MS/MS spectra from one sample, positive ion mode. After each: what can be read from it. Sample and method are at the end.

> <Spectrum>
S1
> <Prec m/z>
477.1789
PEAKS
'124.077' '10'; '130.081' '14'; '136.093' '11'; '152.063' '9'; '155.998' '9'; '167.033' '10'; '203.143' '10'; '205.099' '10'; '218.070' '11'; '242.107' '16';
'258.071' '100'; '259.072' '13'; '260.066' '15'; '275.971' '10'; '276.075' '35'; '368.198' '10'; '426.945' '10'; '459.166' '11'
Precursor loses H2O to 459.166. By mass alone: 124.077 C7H10NO+. Formula candidates: C22H29N4O6S+ (score 0.11, explains 83%). Eluted at 120 s.

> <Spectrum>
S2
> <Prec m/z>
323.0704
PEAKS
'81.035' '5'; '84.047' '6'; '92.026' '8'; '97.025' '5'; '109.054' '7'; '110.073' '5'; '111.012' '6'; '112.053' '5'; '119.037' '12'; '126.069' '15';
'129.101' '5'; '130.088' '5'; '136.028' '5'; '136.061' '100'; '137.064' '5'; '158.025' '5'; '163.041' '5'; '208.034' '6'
Tentative composition C13H16NaO8+. Another ion of the same compound would help confirm this. Some main peaks are unassigned, so the spectrum may be mixed. Eluted at 130 s.

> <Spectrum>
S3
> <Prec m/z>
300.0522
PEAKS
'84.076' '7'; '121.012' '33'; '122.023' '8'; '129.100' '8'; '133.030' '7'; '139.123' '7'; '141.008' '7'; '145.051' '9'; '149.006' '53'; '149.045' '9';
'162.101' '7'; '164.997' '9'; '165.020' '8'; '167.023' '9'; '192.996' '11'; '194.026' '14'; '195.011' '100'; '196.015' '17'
Formula candidates: C12H14NO6S+ (score 0.18, explains 81%). Eluted at 130 s.

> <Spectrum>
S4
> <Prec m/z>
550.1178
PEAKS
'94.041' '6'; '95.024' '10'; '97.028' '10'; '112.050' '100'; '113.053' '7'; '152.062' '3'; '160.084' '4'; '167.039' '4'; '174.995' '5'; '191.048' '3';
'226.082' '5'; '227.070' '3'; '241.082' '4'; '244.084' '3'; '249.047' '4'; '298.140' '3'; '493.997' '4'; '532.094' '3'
Tentative composition C18H25N5O13P+. Confidence 0.58. Eluted at 136 s.
Possible structures for C18H24N5O13P [M+H]+ (probability): Nc1ccn(C2OC(CO)C(OP(=O)(O)OCC3OC(n4ccc(=O)[nH]c4=O)C(O)C3O)C2O)c(=O)n1 (0.22); Nc1ccn(C2OC(COP(=O)(O)OC3C(CO)OC(n4ccc(=O)[nH]c4=O)C3O)C(O)C2O)c(=O)n1 (0.18); Nc1ccn(C2OC(COP(=O)(O)OC3C(O)C(CO)OC3n3ccc(=O)[nH]c3=O)C(O)C2O)c(=O)n1 (0.07); Nc1ccn(C2OC(CO)C(C(OP(=O)(O)O)C3OC(n4ccc(=O)[nH]c4=O)C(O)C3O)C2O)c(=O)n1 (0.04); Nc1ccn(C2OC(CO)C(OP(=O)(O)C(O)C3OC(n4ccc(=O)[nH]c4=O)C(O)C3O)C2O)c(=O)n1 (0.03); something else (0.46)
Peak assignments: 112.050 C4H6N3O+; 97.028 C5H5O2+; 95.024 C4H3N2O+

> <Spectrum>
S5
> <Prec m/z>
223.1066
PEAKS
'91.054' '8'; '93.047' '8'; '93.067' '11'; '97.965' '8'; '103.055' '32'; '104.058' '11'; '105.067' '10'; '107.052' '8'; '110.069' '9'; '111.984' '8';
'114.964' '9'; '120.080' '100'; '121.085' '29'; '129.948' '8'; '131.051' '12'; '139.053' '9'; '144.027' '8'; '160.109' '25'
C11H15N2O3+; most likely C11H14N2O3 as [M+H]+. No structure assigned. Confidence 0.74. Eluted at 138 s.
Possible structures for C11H14N2O3 [M+H]+ (probability): Glycyl-phenylalanine, NCC(=O)NC(Cc1ccccc1)C(=O)O (0.26); 2-(methylcarbamoylamino)-3-phenylpropanoic acid, CNC(=O)NC(Cc1ccccc1)C(=O)O (0.05); something else (0.69)
Peak assignments: 120.080 C8H10N+; 105.067 C3H9N2O2+; 103.055 C8H7+; 91.054 C7H7+

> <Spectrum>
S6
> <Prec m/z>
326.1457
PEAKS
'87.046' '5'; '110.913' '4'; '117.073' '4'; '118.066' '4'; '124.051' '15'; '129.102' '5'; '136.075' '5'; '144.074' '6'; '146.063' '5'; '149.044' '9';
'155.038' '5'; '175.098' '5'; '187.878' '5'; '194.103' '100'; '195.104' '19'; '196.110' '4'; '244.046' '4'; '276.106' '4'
C13H20N5O5+; most likely C13H19N5O5 as [M+H]+. No structure assigned. Confidence 0.80. Eluted at 149 s.
Peak assignments: 149.044 C5H9O5+; 136.075 C8H10NO+; 124.051 C5H6N3O+

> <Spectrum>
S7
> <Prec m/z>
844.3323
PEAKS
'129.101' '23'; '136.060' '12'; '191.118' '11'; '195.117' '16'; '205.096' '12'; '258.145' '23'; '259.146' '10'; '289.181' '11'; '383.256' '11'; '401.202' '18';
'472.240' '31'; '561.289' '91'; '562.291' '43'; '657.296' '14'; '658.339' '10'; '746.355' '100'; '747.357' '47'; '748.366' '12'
Likely CC(=O)NC1C(OP(=O)(O)O)OC(CO)C(O)C1OC(C)C(=O)NC(C)C(=O)NC(CCC(=O)NC(CCCCN)C(=O)NC(C)C(=O)NC(C)C(=O)O)C(=O)O or a close isomer (C31H54N7O18P, [M+H]+). Confidence 0.73. Eluted at 155 s.
Possible structures for C31H54N7O18P [M+H]+ (probability): CC(=O)NC1C(OP(=O)(O)O)OC(CO)C(O)C1OC(C)C(=O)NC(C)C(=O)NC(CCC(=O)NC(CCCCN)C(=O)NC(C)C(=O)NC(C)C(=O)O)C(=O)O (0.73); something else (0.27)
Peak assignments: 748.366 C31H54N7O14+; 746.355 C31H52N7O14+; 195.117 C15H15+

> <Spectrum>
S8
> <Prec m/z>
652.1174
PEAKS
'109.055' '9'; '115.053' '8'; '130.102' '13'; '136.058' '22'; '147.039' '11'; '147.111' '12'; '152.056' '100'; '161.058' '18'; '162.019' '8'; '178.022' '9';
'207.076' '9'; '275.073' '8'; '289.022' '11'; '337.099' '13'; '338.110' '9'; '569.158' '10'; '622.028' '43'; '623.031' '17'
C20H28N7O14P2+; most likely C20H27N7O14P2 as [M+H]+. No structure assigned. Confidence 0.74. Eluted at 168 s.
Possible structures for C20H27N7O14P2 [M+H]+ (probability): Cc1cn(C2CC(O)C(COP(=O)(O)OC3CC(n4cnc5c(=O)[nH]c(N)nc54)OC3COP(=O)(O)O)O2)c(=O)[nH]c1=O (0.39); Cc1cn(C2CC(OP(=O)(O)O)C(COP(=O)(O)O)(CC3OC(n4cnc5c(=O)[nH]c(N)nc54)CC3O)O2)c(=O)[nH]c1=O (0.06); Cc1cn(C2CC(O)C(C(OP(=O)(O)O)C3CC(n4cnc5c(=O)[nH]c(N)nc54)OC3COP(=O)(O)O)O2)c(=O)[nH]c1=O (0.05); Cc1cn(C2CC(OP(=O)(O)OCC3OC(n4cnc5c(=O)[nH]c(N)nc54)CC3OP(=O)(O)O)C(CO)O2)c(=O)[nH]c1=O (0.03); Cc1cn(C2CC(OP(=O)(O)OCC3OC(n4cnc5c(=O)[nH]c(N)nc54)CC3O)C(COP(=O)(O)O)O2)c(=O)[nH]c1=O (0.03); something else (0.44)

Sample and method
Sample origin: Solanum tuberosum
Acquired on: maXis Impact
Method: C18 reversed-phase, positive polarity, maXis Impact
Strain: All Blue
Material: potato tuber
Treatment: Steamed
Flesh color: Purple
Study: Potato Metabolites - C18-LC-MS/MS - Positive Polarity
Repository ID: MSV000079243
